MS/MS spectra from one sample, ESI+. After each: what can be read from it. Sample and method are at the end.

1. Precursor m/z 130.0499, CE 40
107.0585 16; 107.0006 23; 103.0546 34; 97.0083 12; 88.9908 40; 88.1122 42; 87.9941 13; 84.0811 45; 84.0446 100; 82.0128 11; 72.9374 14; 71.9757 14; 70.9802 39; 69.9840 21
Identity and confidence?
Likely formula C5H7NO3 ([M+H]+, ion C5H8NO3+). The spectrum may be mixed. Eluted at 3.1 min.

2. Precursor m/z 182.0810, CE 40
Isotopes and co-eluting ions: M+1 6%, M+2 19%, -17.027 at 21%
172.0827 2; 165.0535 13; 159.9691 3; 147.0429 4; 141.9575 7; 137.0449 8; 136.0752 24 C8H10NO+ (loss of CH2O2); 131.9735 3; 123.0437 12 C7H7O2+ (loss of C2H5NO); 119.0493 9 C8H7O+ (loss of CH5NO2); 117.9899 4; 113.9638 27; 105.0335 100 C7H5O+ (loss of C2H7NO2); 100.0242 5; 99.9801 3; 97.9689 5; 95.0497 6 C6H7O+ (loss of C3H5NO2); 91.0545 7 C7H7+ (loss of C2H5NO3); 82.0136 3; 77.0390 7 C6H5+ (loss of C3H7NO3); 72.9371 4; 56.9427 5
Identity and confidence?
Likely formula C9H11NO3 ([M+H]+, ion C9H12NO3+). Confidence 0.84. Eluted at 3.1 min.

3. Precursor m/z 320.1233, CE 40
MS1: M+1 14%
320.1234 36 precursor; 302.1124 15; 285.0865 14 C15H13N2O4+ (loss of H2O + NH3); 284.1011 7; 274.1175 16; 243.0766 8 C13H11N2O3+ (loss of C2H7NO2); 205.0973 32 C11H13N2O2+ (loss of C4H5NO3); 189.0740 10; 188.0703 100 C11H10NO2+ (loss of C4H8N2O3); 170.0597 10 C11H8NO+ (loss of C4H10N2O4); 169.0757 10 C11H9N2+ (loss of C4H9NO5); 159.0918 15 C10H11N2+ (loss of C5H7NO5); 158.0835 10 C10H10N2+•; 146.0599 51 C9H8NO+ (loss of C6H10N2O4); 144.0807 10 C10H10N+ (loss of C5H8N2O5); 143.0453 13 C5H7N2O3+ (loss of C10H11NO2); 132.0806 14 C9H10N+ (loss of C6H8N2O5); 130.0647 40 C9H8N+ (loss of C6H10N2O5); 118.0649 9 C8H8N+; 97.0396 5 C4H5N2O+; 88.0398 14 C3H6NO2+; 70.0657 8 C4H8N+
Which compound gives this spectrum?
Likely aspartyltryptophan, NC(CC(=O)O)C(=O)NC(Cc1c[nH]c2ccccc12)C(=O)O or a close isomer (C15H17N3O5, [M+H]+). Confidence 0.71. Eluted at 3.2 min.
Chance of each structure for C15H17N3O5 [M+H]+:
- aspartyltryptophan, NC(CC(=O)O)C(=O)NC(Cc1c[nH]c2ccccc12)C(=O)O (71%)
- NC(CC(=O)NC(Cc1c[nH]c2ccccc12)C(=O)O)C(=O)O (3%)
- not listed (26%)

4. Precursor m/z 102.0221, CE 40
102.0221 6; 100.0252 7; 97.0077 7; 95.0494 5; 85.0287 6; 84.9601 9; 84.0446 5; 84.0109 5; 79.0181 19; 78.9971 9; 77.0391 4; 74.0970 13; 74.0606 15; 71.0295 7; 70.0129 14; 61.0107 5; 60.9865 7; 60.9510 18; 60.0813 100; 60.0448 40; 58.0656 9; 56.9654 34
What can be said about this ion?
Losses from the precursor: C2H7N to 56.9654. The spectrum may be mixed. Eluted at 3.2 min.

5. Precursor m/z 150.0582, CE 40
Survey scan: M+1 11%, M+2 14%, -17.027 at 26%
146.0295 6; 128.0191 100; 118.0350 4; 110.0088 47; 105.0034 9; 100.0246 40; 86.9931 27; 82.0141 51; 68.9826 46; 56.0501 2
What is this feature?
Tentative composition C5H12NO2S+. Some main peaks are unassigned, so the spectrum may be mixed. Eluted at 3.3 min.

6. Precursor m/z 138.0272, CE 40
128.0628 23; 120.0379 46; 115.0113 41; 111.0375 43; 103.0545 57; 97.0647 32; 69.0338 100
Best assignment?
Low-mass fragments fit 69.0338 C4H5O+. The spectrum may be mixed. Eluted at 3.3 min.

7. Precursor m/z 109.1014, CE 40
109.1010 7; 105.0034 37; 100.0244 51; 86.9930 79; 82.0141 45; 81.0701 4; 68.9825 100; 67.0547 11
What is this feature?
Losses from the precursor: C3H6 to 67.0547. Low-mass fragments fit 67.0547 C5H7+. Eluted at 3.2 min.

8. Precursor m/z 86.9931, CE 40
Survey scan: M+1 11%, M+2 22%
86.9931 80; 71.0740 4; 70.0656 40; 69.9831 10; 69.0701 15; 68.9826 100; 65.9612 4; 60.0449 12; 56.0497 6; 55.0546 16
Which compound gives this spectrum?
Losses from the precursor: H2O to 68.9826. Eluted at 3.1 min.

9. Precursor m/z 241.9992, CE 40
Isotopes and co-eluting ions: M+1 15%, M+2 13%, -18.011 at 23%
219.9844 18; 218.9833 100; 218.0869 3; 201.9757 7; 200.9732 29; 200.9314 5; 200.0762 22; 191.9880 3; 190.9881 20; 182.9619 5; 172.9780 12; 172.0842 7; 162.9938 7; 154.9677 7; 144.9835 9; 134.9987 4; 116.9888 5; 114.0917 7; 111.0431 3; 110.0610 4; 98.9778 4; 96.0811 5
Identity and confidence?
Likely inorganic or metal-containing ion. Confidence 0.80. Eluted at 3.1 min.

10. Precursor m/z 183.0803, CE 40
183.0801 24 precursor; 159.9685 3; 141.9581 6; 131.9739 2; 117.0395 2; 113.9638 22; 106.0374 7; 105.0336 100 C7H5O+ benzoyl; 100.0243 4; 97.9691 6; 95.0496 5 C6H7O+ (loss of C7H4); 82.0137 3; 77.0393 6 C6H5+ phenyl; 72.9375 4; 56.9427 5
Identity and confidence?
[M+H]+ of C13H10O, probably Benzophenone, O=C(c1ccccc1)c1ccccc1. Confidence 0.83. The spectrum may be mixed. Eluted at 3.1 min.
Chance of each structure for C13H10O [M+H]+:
- Benzophenone, O=C(c1ccccc1)c1ccccc1 (83%)
- not listed (17%)

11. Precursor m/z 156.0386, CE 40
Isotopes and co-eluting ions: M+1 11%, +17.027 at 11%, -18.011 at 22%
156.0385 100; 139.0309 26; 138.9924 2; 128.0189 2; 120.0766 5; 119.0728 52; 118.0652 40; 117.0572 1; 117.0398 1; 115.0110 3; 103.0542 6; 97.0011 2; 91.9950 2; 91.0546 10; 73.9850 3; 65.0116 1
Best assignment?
Composition C8H9ClN+; not identified further. What was isolated is the M+2 isotope of that ion. Confidence 0.94. Eluted at 3.2 min.

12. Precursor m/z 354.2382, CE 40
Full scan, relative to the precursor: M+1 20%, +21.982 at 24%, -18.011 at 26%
354.2389 67 precursor; 337.2293 20; 336.2274 100 C18H30N3O3+ (loss of H2O); 318.2172 12 C18H28N3O2+ (loss of 2 H2O); 285.0105 25; 268.9775 11; 241.1544 16 C12H21N2O3+ (loss of C6H11NO); 227.1751 23 C12H23N2O2+ (loss of C6H9NO2); 224.1282 39 C12H18NO3+ (loss of C6H14N2O); 223.1472 12; 206.1195 22; 205.1337 15 C12H17N2O+ (loss of C6H15NO3); 120.0806 27 C8H10N+; 114.0907 37 C6H12NO+; 110.0585 15; 96.0810 19 C6H10N+; 91.0573 19; 86.0968 31 C5H12N+; 84.0811 12 C5H10N+; 73.0473 43; 70.0655 32 C4H8N+; 69.0700 18 C5H9+
Best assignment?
Tentative composition C18H32N3O4+. Confidence 0.54. Eluted at 3.2 min.

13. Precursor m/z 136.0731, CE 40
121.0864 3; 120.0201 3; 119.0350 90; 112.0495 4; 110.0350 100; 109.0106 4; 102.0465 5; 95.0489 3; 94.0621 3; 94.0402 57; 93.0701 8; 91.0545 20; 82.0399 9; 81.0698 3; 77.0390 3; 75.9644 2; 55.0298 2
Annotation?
Low-mass fragments fit 94.0402 C4H4N3+, 82.0399 C3H4N3+. The spectrum may be mixed. Eluted at 3.1 min.

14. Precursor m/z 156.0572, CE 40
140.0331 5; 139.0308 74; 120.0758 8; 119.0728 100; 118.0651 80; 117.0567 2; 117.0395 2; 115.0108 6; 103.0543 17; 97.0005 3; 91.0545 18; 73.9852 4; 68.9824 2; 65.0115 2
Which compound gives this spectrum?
Composition C8H11ClN+; not identified further. The spectrum may be mixed. Eluted at 3.2 min.

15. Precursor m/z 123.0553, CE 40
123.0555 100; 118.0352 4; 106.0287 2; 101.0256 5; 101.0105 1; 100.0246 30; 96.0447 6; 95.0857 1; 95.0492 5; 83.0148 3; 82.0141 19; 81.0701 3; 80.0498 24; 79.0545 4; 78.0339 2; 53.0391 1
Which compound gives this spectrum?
[M+H]+ of C6H6N2O, probably Nicotinamide, NC(=O)c1cccnc1. The spectrum may be mixed. Eluted at 3.1 min.

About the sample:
Organism or sample type: Homo sapiens
Mass spectrometer: Thermo Q Exactive HF-X Orbitrap
Strain: SNU-668 Erastin-resistant
Material: gastric cancer cells
Method: positive ion mode
Genotype: non-targeting control shRNA
This injection: sample source: NC2; chromatography: Reversed phase; ACQUITY UPLC HSS T3 (100 x 2.1 mm, 1.8 µm)
Data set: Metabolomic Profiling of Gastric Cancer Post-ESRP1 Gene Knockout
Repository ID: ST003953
